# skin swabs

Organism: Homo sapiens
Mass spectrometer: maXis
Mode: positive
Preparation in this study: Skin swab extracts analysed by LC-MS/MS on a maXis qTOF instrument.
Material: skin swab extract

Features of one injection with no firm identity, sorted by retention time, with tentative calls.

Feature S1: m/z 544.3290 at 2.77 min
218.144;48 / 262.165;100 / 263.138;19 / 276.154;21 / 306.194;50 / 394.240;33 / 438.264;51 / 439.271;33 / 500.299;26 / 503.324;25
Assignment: Best ion formula, uncertain: C24H50NO12+. Another ion of the same compound would help confirm this.

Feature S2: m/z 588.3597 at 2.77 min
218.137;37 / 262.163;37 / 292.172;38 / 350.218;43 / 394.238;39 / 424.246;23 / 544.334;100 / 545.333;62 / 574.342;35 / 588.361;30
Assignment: Best ion formula, uncertain: C26H54NO13+. Another ion of the same compound would help confirm this. Estimated probability 0.52.
Peak assignments: 218.137 C10H20NO4+ | 262.163 C12H24NO5+ | 350.218 C16H32NO7+ | 544.334 C24H50NO12+ | 574.342 C25H52NO13+ | 588.361 precursor

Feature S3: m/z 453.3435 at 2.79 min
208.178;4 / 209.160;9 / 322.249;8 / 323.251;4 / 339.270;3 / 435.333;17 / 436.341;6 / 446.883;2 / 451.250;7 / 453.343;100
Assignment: Tentatively O=C1CCCCCNC(=O)CCCCCNC(=O)CCCCCNC(=O)CCCCCN1 (C24H44N4O4, [M+H]+). This scan alone may not settle the call. Estimated probability 0.60.
Possible structures for C24H44N4O4 [M+H]+ (probability): O=C1CCCCCNC(=O)CCCCCNC(=O)CCCCCNC(=O)CCCCCN1 (0.60) | none of these (0.40)
Peak assignments: 208.178 C12H22N3+ | 209.160 C7H21N4O3+ | 322.249 C18H32N3O2+ | 435.333 C24H43N4O3+ | 453.343 precursor

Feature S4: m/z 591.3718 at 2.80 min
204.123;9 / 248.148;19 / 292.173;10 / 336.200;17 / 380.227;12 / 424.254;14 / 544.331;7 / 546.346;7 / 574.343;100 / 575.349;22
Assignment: Formula candidates: C31H51N4O7+ (100% of fragment height); C29H52N4NaO7+ (100% of fragment height). Precursor loses NH3 to 574.343.

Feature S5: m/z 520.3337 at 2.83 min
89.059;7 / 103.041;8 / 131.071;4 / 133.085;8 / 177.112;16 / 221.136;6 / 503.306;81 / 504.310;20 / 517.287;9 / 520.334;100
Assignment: Likely undecaethylene glycol, OCCOCCOCCOCCOCCOCCOCCOCCOCCOCCOCCO (C22H46O12, [M+NH4]+). Likely class: Organooxygen compounds. Estimated probability 0.81.
Possible structures for C22H46O12 [M+NH4]+ (probability): undecaethylene glycol, OCCOCCOCCOCCOCCOCCOCCOCCOCCOCCOCCO (0.81) | none of these (0.19)
Peak assignments: 89.059 C4H9O2+ (piece *CCOCCO) | 131.071 C6H11O3+ | 133.085 C6H13O3+ (piece *CCOCCOCCO) | 177.112 C8H17O4+ (piece *CCOCCOCCOCCO) | 221.136 C10H21O5+ (piece *CCOCCOCCOCCOCCO) | 503.306 C22H47O12+ | 520.334 precursor

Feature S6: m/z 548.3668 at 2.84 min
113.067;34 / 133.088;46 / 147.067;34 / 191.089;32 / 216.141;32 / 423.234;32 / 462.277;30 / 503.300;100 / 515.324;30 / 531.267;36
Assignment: Best ion formula, uncertain: C24H54NO12+. This scan alone may not settle the call. Estimated probability 0.60.
Peak assignments: 147.067 C6H11O4+ | 191.089 C8H15O5+ | 503.300 C22H47O12+

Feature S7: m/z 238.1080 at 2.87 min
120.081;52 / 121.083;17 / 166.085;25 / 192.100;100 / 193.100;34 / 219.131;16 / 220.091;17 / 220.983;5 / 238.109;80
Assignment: Tentatively N-lactoyl-phenylalanine, CC(O)C(=O)NC(Cc1ccccc1)C(=O)O (C12H15NO4, [M+H]+). Likely class: Carboxylic acids and derivatives. Estimated probability 0.60.
Possible structures for C12H15NO4 [M+H]+ (probability): N-lactoyl-phenylalanine, CC(O)C(=O)NC(Cc1ccccc1)C(=O)O (0.60) | 3-hydroxypropionyl phenylalanine, O=C(CCO)NC(Cc1ccccc1)C(=O)O (0.07) | none of these (0.33)
Peak assignments: 120.081 C8H10N+ | 166.085 C9H12NO2+ | 192.100 C11H14NO2+ | 238.109 precursor

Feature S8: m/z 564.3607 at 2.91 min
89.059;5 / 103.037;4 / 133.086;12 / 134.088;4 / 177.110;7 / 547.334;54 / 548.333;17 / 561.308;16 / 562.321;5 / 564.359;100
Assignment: Composition C24H54NO13+; not identified further. This scan alone may not settle the call. Estimated probability 0.98.
Peak assignments: 89.059 C4H9O2+ | 103.037 C4H7O3+ | 133.086 C6H13O3+ | 177.110 C8H17O4+ | 547.334 C24H51O13+ | 548.333 C23H50NO13+ | 564.359 precursor

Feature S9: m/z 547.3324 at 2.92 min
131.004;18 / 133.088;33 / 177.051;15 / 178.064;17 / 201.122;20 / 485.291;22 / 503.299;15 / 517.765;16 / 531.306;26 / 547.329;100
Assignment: Best ion formula, uncertain: C24H51O13+. This scan alone may not settle the call. Some main peaks are unassigned, so the spectrum may be mixed.

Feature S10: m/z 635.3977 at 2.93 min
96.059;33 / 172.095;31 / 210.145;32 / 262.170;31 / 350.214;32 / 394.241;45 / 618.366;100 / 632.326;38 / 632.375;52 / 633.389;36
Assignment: Precursor loses NH3 to 618.366.

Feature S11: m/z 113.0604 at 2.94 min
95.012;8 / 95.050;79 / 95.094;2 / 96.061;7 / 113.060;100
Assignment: Likely formula C6H8O2 ([M+H]+, ion C6H9O2+). This scan alone may not settle the call. Estimated probability 0.90.
Possible structures for C6H8O2 [M+H]+ (probability): 2-Hydroxy-3-methyl-2-cyclopenten-1-one, CC1=C(O)C(=O)CC1 (0.14) | 1,2-Cyclohexanedione, O=C1CCCCC1=O (0.10) | Parasorbic acid, CC1CC=CC(=O)O1 (0.05) | 3-hydroxycyclohex-2-enone, O=C1C=C(O)CCC1 (0.03) | none of these (0.68)
Peak assignments: 95.050 C6H7O+ | 113.060 precursor

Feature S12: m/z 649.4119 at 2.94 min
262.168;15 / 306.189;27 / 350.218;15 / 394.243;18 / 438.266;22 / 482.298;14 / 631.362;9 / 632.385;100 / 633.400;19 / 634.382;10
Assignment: Best ion formula, uncertain: C28H61N2O14+. Estimated probability 0.65.
Possible structures for C28H57NO14 [M+NH4]+ (probability): CC(=O)NCCOCCOCCOCCOCCOCCOCCOCCOCCOCCOCCOCCOCCO (in silico) (0.09) | CC(=O)N(CCOCCOCCOCCOCCOCCO)CCOCCOCCOCCOCCOCCOCCO (in silico) (0.04) | none of these (0.87)
Peak assignments: 306.189 C14H28NO6+ | 350.218 C16H32NO7+ | 632.385 C28H58NO14+

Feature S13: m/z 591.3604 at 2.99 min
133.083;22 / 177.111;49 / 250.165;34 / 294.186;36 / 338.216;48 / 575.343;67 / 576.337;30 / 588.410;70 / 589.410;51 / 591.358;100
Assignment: Best ion formula, uncertain: C26H55O14+. This scan alone may not settle the call. Some main peaks are unassigned, so the spectrum may be mixed.

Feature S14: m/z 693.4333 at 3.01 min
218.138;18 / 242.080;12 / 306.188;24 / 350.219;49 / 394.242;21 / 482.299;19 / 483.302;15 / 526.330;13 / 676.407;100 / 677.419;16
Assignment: Formula candidates: C37H61N2O10+ (89% of fragment height). Precursor loses NH3 to 676.407.

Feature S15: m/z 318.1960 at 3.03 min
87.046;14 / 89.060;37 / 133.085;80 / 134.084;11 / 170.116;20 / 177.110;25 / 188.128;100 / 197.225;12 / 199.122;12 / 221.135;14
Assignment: By mass alone: 89.060 C4H9O2+. Commonly read as 89.060 (polyethylene glycol unit), though other structures fit.

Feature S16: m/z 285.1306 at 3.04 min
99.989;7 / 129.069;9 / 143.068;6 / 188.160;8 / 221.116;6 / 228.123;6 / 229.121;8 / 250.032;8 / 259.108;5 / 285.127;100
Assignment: Best ion formula, uncertain: C12H22NaO6+. Another ion of the same compound would help confirm this.

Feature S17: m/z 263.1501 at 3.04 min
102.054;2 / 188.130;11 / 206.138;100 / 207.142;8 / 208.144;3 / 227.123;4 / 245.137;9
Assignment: Best ion formula, uncertain: C12H23O6+. This scan alone may not settle the call. Some main peaks are unassigned, so the spectrum may be mixed.

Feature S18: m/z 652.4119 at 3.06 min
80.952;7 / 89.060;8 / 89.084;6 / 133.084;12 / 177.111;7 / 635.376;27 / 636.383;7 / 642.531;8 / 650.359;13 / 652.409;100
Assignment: Best ion formula, uncertain: C28H62NO15+.

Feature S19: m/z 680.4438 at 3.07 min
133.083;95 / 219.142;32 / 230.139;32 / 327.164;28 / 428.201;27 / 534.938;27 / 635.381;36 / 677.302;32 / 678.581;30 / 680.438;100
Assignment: Precursor loses C2H7N to 635.381.

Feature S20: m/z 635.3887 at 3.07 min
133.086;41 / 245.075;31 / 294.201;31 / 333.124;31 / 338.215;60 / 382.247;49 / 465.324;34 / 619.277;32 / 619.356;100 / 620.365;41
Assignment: Best ion formula, uncertain: C28H59O15+. This scan alone may not settle the call.

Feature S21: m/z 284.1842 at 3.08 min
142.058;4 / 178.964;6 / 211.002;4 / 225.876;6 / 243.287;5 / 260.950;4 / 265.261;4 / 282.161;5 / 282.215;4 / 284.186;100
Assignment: Best ion formula, uncertain: C13H27NNaO4+. Another ion of the same compound would help confirm this.

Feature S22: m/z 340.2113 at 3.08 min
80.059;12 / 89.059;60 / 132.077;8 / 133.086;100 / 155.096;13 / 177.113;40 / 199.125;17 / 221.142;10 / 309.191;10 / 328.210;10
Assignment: By mass alone: 89.059 C4H9O2+. Commonly read as 89.059 (polyethylene glycol unit), though other structures fit.

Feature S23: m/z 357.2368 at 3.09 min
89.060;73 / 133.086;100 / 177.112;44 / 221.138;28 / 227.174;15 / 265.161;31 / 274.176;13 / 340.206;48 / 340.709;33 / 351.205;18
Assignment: By mass alone: 89.060 C4H9O2+. Commonly read as 89.060 (polyethylene glycol unit), though other structures fit.

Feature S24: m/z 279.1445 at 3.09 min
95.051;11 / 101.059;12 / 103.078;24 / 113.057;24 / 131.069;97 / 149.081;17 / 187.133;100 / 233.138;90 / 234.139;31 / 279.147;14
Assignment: Formula candidates: C12H23O7+ (57% of fragment height); C13H19N4O3+ (73% of fragment height). The first would be C12H22O7 as [M+H]+. Assuming C12H23O7+: assigned ions: 233.138 C11H21O5+, 187.133 C10H19O3+, 149.081 C6H13O4+, 131.069 C6H11O3+, 101.059 C5H9O2+, 95.051 C6H7O+. Precursor loses CH2O2 to 233.138.

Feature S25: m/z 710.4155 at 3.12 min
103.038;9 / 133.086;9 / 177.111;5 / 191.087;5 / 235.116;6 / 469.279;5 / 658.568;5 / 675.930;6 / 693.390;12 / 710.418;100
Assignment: Formula candidates: C34H65NO12P+ (67% of fragment height). Precursor loses NH3 to 693.390. By mass alone: 103.038 C4H7O3+.

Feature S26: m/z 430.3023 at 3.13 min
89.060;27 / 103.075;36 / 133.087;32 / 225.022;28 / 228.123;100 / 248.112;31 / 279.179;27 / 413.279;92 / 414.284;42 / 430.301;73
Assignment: Precursor loses NH3 to 413.279. By mass alone: 89.060 C4H9O2+. Commonly read as 89.060 (polyethylene glycol unit), though other structures fit.

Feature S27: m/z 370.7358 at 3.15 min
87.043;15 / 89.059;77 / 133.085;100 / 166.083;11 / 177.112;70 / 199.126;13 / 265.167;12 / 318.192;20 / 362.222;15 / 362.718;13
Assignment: By mass alone: 89.059 C4H9O2+, 87.043 C4H7O2+. Commonly read as 89.059 (polyethylene glycol unit), though other structures fit.

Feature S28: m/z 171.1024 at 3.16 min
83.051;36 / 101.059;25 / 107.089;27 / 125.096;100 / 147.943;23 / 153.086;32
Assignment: Likely formula C9H14O3 ([M+H]+, ion C9H15O3+). Estimated probability 0.89.
Peak assignments: 101.059 C5H9O2+ | 125.096 C8H13O+

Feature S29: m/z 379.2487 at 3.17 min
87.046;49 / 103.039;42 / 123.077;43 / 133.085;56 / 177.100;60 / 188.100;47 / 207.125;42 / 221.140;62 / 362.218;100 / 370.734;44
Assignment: By mass alone: 103.039 C4H7O3+.

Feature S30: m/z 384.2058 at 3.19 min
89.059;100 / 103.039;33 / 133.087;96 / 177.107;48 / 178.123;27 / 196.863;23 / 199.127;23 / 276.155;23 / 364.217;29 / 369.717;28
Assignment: By mass alone: 89.059 C4H9O2+. Commonly read as 89.059 (polyethylene glycol unit), though other structures fit.

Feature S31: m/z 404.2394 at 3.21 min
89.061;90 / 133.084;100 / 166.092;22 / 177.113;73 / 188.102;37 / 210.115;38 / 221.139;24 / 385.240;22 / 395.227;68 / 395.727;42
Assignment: By mass alone: 89.061 C4H9O2+. Commonly read as 89.061 (polyethylene glycol unit), though other structures fit.

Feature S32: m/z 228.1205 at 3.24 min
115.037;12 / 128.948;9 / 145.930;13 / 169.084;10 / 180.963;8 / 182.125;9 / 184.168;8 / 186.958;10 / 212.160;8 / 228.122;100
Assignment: Best ion formula, uncertain: C11H18NO4+. This scan alone may not settle the call.

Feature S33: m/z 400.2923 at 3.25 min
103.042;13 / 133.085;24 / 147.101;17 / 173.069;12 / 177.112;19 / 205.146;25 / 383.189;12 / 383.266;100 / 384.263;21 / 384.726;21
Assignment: Formula candidates: C24H38N3O2+ (60% of fragment height). Precursor loses NH3 to 383.266.

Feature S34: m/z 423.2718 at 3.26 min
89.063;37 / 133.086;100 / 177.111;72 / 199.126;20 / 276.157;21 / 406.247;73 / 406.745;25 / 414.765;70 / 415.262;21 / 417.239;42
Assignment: Precursor loses NH3 to 406.247.
